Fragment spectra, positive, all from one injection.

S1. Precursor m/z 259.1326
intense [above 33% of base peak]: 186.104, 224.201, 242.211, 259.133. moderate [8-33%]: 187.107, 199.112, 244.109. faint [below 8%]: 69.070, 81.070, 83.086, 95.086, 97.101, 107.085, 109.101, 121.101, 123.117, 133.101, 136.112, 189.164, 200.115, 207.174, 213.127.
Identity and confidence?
Likely formula C16H18O3 ([M+H]+, ion C16H19O3+). Observed at 3.0 min.

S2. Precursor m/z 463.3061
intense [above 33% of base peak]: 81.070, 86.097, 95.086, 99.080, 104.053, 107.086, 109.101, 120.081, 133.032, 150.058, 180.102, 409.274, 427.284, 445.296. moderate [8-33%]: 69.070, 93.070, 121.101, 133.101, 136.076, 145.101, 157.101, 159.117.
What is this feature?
Losses from the precursor: H2O to 445.296, 2 H2O to 427.284, 3 H2O to 409.274. Small ions: 159.117 C12H15+, 157.101 C12H13+, 145.101 C11H13+, 133.101 C10H13+, 121.101 C9H13+, 120.081 C8H10N+, 109.101 C8H13+, 107.086 C8H11+, 95.086 C7H11+, 93.070 C7H9+, 86.097 C5H12N+, 81.070 C6H9+, 69.070 C5H9+. Formula: undetermined. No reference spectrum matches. Observed at 3.0 min.

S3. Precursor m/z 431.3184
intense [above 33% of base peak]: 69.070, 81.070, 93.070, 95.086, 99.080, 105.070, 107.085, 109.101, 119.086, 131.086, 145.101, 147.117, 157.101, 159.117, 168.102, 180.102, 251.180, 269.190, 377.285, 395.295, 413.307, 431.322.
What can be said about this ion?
Losses from the precursor: H2O to 413.307, 3 H2O to 377.285. Small ions: 159.117 C12H15+, 157.101 C12H13+, 147.117 C11H15+, 145.101 C11H13+, 131.086 C10H11+, 119.086 C9H11+, 109.101 C8H13+, 107.085 C8H11+, 105.070 C8H9+, 95.086 C7H11+, 93.070 C7H9+, 81.070 C6H9+, 69.070 C5H9+. Formula: undetermined. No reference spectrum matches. Observed at 3.0 min.

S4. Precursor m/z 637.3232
intense [above 33% of base peak]: 344.173 [C19H24N2O4+•]. moderate [8-33%]: 343.165 [C19H23N2O4+], 345.177, 637.323 [C34H45N4O8+ (precursor)]. faint [below 8%]: 271.144 [C16H19N2O2+], 285.159, 329.150, 469.257, 512.239.
Identity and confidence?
Best ion formula, uncertain: C34H45N4O8+. This ion alone may not settle the call. Observed at 3.0 min.

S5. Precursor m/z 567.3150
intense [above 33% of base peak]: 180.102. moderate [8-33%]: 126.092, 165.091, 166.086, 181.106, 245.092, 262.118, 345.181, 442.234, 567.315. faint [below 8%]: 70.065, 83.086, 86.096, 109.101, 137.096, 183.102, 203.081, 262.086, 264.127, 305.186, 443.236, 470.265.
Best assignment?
Small ions: 126.092 C7H12NO+, 109.101 C8H13+, 86.096 C5H12N+, 83.086 C6H11+, 70.065 C4H8N+. Formula: undetermined. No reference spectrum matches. Observed at 3.0 min.

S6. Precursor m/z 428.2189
intense [above 33% of base peak]: 81.070 [C6H9+], 95.086 [C7H11+], 99.081 [C6H11O+], 107.086 [C8H11+], 109.101 [C8H13+], 121.101 [C9H13+], 133.102 [C10H13+], 157.101 [C12H13+], 159.117 [C12H15+], 211.148 [C16H19+], 243.113 [C14H15N2O2+ loss of C9H15NO3], 303.133 [C16H19N2O4+ loss of C7H11NO], 368.196 [C21H26N3O3+ loss of C2H4O2], 411.290, 428.218 [C23H30N3O5+ (precursor)]. moderate [8-33%]: 93.070 [C7H9+], 119.086 [C9H11+], 143.085 [C11H11+], 145.101 [C11H13+], 147.117 [C11H15+], 171.118 [C13H15+], 393.281.
What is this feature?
Best ion formula, uncertain: C23H30N3O5+. This ion alone may not settle the call. Observed at 3.0 min.

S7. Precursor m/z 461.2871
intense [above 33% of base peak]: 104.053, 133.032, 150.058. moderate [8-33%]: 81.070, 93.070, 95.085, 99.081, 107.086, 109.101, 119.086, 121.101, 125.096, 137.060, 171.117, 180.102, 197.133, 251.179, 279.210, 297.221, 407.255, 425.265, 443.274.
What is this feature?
Best ion formula, uncertain: C27H41O6+. A better scan would help confirm this. Observed at 3.0 min.

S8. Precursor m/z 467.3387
intense [above 33% of base peak]: 81.070 [C6H9+], 95.086 [C7H11+], 99.081 [C6H11O+], 107.085 [C8H11+], 109.101 [C8H13+], 110.071, 123.080 [C8H11O+], 141.091 [C8H13O2+], 156.077, 159.117 [C12H15+], 180.102, 251.179 [C19H23+], 269.190, 281.226, 297.220, 299.236, 344.174, 377.285 [C27H37O+ loss of H10O5], 395.295 [C27H39O2+ loss of H8O4], 413.306 [C27H41O3+ loss of 3 H2O]. moderate [8-33%]: 95.049 [C6H7O+], 145.101 [C11H13+].
Annotation?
Likely formula C27H46O6 ([M+H]+, ion C27H47O6+). Observed at 3.0 min.

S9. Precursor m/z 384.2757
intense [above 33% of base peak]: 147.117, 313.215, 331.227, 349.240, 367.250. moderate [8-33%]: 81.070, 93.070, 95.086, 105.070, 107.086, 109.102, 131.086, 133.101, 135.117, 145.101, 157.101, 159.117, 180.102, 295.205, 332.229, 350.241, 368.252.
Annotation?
Losses from the precursor: NH3 to 367.250, H2O + NH3 to 349.240. Ranked ion formulas (unconfirmed): C21H38NO5+, score 0.78. The first would be C21H34O5 as [M+NH4]+. If C21H38NO5+: fragment formulas: 367.250 C21H35O5+, 349.240 C21H33O4+, 331.227 C21H31O3+, 313.215 C21H29O2+, 295.205 C21H27O+, 180.102 C10H14NO2+, 159.117 C12H15+, 157.101 C12H13+, 147.117 C11H15+, 145.101 C11H13+, 135.117 C10H15+, 133.101 C10H13+, 131.086 C10H11+, 109.102 C8H13+, 107.086 C8H11+, 105.070 C8H9+, 95.086 C7H11+, 93.070 C7H9+, 81.070 C6H9+. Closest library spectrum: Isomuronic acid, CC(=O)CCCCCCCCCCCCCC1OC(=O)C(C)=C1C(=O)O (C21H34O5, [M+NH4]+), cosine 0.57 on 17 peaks; too weak to name it. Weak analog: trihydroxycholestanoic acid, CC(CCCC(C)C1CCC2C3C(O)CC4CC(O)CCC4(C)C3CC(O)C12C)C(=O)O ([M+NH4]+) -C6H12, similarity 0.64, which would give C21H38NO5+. Observed at 3.0 min.

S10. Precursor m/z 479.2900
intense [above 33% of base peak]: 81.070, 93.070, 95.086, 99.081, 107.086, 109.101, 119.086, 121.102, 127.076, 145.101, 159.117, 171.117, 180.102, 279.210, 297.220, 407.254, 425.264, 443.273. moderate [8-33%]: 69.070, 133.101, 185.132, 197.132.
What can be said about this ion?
Small ions: 171.117 C13H15+, 159.117 C12H15+, 145.101 C11H13+, 133.101 C10H13+, 127.076 C7H11O2+, 121.102 C9H13+, 119.086 C9H11+, 109.101 C8H13+, 107.086 C8H11+, 95.086 C7H11+, 93.070 C7H9+, 81.070 C6H9+, 69.070 C5H9+. Formula: undetermined. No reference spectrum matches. Observed at 3.0 min.

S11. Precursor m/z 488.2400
intense [above 33% of base peak]: 180.102 [C10H14NO2+], 345.145 [C18H21N2O5+ loss of C7H13NO2]. moderate [8-33%]: 109.101 [C8H13+], 124.076 [C7H10NO+], 181.105, 303.170 [C17H23N2O3+ loss of C8H11NO4], 346.148, 362.190 [C15H28N3O7+ loss of C10H6], 416.327. faint [below 8%]: 81.070 [C6H9+], 95.086 [C7H11+], 107.086 [C8H11+], 119.086 [C9H11+], 159.117 [C12H15+], 166.086 [C9H12NO2+], 182.081 [C9H12NO3+], 196.110, 304.173, 350.142, 381.278, 398.315, 399.287.
Best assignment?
Likely formula C25H33N3O7 ([M+H]+, ion C25H34N3O7+). A better scan would help confirm this. Observed at 3.0 min.

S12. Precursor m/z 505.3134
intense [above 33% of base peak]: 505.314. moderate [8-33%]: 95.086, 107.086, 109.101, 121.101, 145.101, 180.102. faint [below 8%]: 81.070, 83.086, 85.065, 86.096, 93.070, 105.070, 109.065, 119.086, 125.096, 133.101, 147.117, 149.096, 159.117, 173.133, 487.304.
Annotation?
Losses from the precursor: H2O to 487.304. Small ions: 173.133 C13H17+, 159.117 C12H15+, 147.117 C11H15+, 145.101 C11H13+, 133.101 C10H13+, 121.101 C9H13+, 119.086 C9H11+, 109.101 C8H13+, 107.086 C8H11+, 105.070 C8H9+, 95.086 C7H11+, 93.070 C7H9+, 86.096 C5H12N+, 85.065 C5H9O+, 83.086 C6H11+, 81.070 C6H9+. Ranked ion formulas (unconfirmed): C24H45N2O9+, score 0.34. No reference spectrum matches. Observed at 3.0 min.

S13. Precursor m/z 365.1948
intense [above 33% of base peak]: 107.086 [C8H11+], 147.117 [C11H15+], 313.216, 321.031, 331.227, 349.238. moderate [8-33%]: 81.070 [C6H9+], 95.086 [C7H11+], 105.070 [C8H9+], 109.101 [C8H13+], 119.085 [C9H11+], 121.101 [C9H13+], 131.086 [C10H11+], 133.101 [C10H13+], 145.101 [C11H13+], 157.101 [C12H13+], 175.112 [C12H15O+ loss of C8H14O5], 193.122 [C12H17O2+ loss of C8H12O4], 269.190 [C19H25O+ loss of CH4O5], 291.159 [C17H23O4+ loss of C3H6O2], 295.204, 339.043.
Identity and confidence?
Likely formula C20H28O6 ([M+H]+, ion C20H29O6+). A better scan would help confirm this. Observed at 3.0 min.

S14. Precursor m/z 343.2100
intense [above 33% of base peak]: 93.070 [C7H9+], 133.101 [C10H13+], 145.101 [C11H13+ loss of C7H18O6], 215.180 [C16H23+ loss of C2H8O6], 289.179 [C18H25O3+ loss of 3 H2O], 326.195. moderate [8-33%]: 60.045, 81.070 [C6H9+], 95.086 [C7H11+], 97.101 [C7H13+], 107.086 [C8H11+], 119.086 [C9H11+], 121.101 [C9H13+], 128.070, 135.117 [C10H15+], 159.117 [C12H15+ loss of C6H16O6], 202.084, 216.183, 261.185 [C17H25O2+ loss of CH6O4], 307.189 [C18H27O4+ loss of 2 H2O], 308.187, 321.031.
What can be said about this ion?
Likely formula C18H30O6 ([M+H]+, ion C18H31O6+). A better scan would help confirm this. Observed at 3.1 min.

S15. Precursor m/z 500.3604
intense [above 33% of base peak]: 393.279, 411.289 [C27H39O3+ loss of H11NO4], 429.300 [C27H41O4+ loss of H9NO3]. moderate [8-33%]: 81.070 [C6H9+], 95.049 [C6H7O+], 95.086 [C7H11+], 107.085 [C8H11+], 109.101 [C8H13+], 119.086 [C9H11+], 121.101 [C9H13+], 133.101 [C10H13+], 145.101 [C11H13+], 156.077, 157.101 [C12H13+], 171.117 [C13H15+], 180.102 [C10H14NO2+], 375.194, 375.268, 394.283, 412.293, 430.304, 447.307.
What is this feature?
The ion is C27H50NO7+. Likely class: Steroids and steroid derivatives. Observed at 3.1 min.

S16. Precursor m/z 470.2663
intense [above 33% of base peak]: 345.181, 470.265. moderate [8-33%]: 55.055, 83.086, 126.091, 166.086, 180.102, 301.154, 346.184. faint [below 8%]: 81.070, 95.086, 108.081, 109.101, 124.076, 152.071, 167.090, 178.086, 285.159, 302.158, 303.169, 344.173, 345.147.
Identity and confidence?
Small ions: 83.086 C6H11+, 55.055 C4H7+. Formula: undetermined. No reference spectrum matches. Observed at 3.1 min.

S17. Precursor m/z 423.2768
intense [above 33% of base peak]: 81.070 [C6H9+], 95.086 [C7H11+], 121.101 [C9H13+], 147.117 [C11H15+], 157.101 [C12H13+], 159.117 [C12H15+], 351.232 [C24H31O2+ loss of H8O4], 353.248, 359.259 [C23H35O3+ loss of CH2O2 + H2O], 369.242 [C24H33O3+ loss of 3 H2O], 387.253 [C24H35O4+ loss of 2 H2O]. moderate [8-33%]: 85.065 [C5H9O+], 93.070 [C7H9+], 107.086 [C8H11+], 119.086 [C9H11+], 133.101 [C10H13+], 145.102 [C11H13+], 301.110, 323.236 [C23H31O+ loss of CH8O5], 341.249 [C23H33O2+ loss of CH6O4], 370.244, 405.269.
Identity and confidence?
Likely formula C24H38O6 ([M+H]+, ion C24H39O6+). A better scan would help confirm this. Observed at 3.1 min.
Structure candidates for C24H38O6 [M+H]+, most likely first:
CC(CCC(=O)O)C1CCC2C3C(O)CC4CC(O)CCC4(C)C3C(=O)C(O)C12C, p=0.11
CC(CCC(=O)O)C1CCC2C3C(=O)C(O)C4CC(O)CCC4(C)C3CC(O)C12C, p=0.08
not listed, p=0.81

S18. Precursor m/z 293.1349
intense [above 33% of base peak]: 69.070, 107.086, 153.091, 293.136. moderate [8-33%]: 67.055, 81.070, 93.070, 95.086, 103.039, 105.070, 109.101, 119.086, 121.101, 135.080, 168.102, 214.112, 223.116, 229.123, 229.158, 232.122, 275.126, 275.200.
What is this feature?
Ranked ion formulas (unconfirmed): C11H21N2O7+, score 0.79. The first would be C11H20N2O7 as [M+H]+. If C11H21N2O7+: assigned ions: 168.102 C9H14NO2+, 153.091 C9H13O2+, 135.080 C9H11O+, 121.101 C9H13+, 119.086 C9H11+, 109.101 C8H13+, 107.086 C8H11+, 105.070 C8H9+, 103.039 C4H7O3+, 95.086 C7H11+, 93.070 C7H9+, 81.070 C6H9+, 69.070 C5H9+, 67.055 C5H7+. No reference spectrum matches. Observed at 3.1 min.

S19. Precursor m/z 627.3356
intense [above 33% of base peak]: 180.102 [C10H14NO2+], 333.062. moderate [8-33%]: 70.065 [C4H8N+], 86.097 [C5H12N+], 126.091 [C7H12NO+], 181.105, 299.128, 303.171 [C17H23N2O3+], 311.080 [C20H11N2O2+], 317.141, 319.164 [C17H23N2O4+], 353.248 [C24H33O2+], 359.160 [C19H23N2O5+], 371.259 [C24H35O3+], 373.177 [C20H25N2O5+], 377.170 [C19H25N2O6+], 466.230, 484.241, 498.259 [C27H36N3O6+ loss of C6H11NO2], 502.254 [C26H36N3O7+ loss of C7H11NO]. faint [below 8%]: 301.154 [C17H21N2O3+], 331.166 [C18H23N2O4+].
Identity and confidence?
Best ion formula, uncertain: C33H47N4O8+. Observed at 3.1 min.

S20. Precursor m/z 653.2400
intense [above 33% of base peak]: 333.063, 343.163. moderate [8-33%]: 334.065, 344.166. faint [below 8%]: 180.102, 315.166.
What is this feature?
Ranked ion formulas (unconfirmed): C26H41N2O17+, score 0.16. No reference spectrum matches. Observed at 3.1 min.

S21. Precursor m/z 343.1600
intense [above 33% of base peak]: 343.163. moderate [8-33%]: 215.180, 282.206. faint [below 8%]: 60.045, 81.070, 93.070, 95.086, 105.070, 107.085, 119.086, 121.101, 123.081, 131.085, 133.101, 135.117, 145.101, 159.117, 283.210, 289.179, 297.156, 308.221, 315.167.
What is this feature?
Small ions: 135.117 C10H15+, 133.101 C10H13+, 131.085 C10H11+, 121.101 C9H13+, 119.086 C9H11+, 107.085 C8H11+, 105.070 C8H9+, 95.086 C7H11+, 93.070 C7H9+, 81.070 C6H9+, 60.045 C2H6NO+. Formula: undetermined. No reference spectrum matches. Observed at 3.1 min.

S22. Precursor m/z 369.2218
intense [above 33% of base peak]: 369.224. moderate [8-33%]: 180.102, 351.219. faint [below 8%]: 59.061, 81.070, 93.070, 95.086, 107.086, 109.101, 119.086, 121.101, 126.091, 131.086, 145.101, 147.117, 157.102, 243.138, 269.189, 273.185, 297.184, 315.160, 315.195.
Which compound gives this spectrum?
Small ions: 157.102 C12H13+, 147.117 C11H15+, 145.101 C11H13+, 131.086 C10H11+, 121.101 C9H13+, 119.086 C9H11+, 109.101 C8H13+, 107.086 C8H11+, 95.086 C7H11+, 93.070 C7H9+, 81.070 C6H9+, 59.061 C2H7N2+. Formula: undetermined. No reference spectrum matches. Observed at 3.1 min.

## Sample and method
Species: Rattus norvegicus
Acquired on: Q Exactive
Preparation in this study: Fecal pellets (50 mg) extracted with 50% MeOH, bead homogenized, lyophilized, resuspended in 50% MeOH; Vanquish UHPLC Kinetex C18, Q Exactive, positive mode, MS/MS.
Sample metadata: material: feces
Project: ONR RatStudy
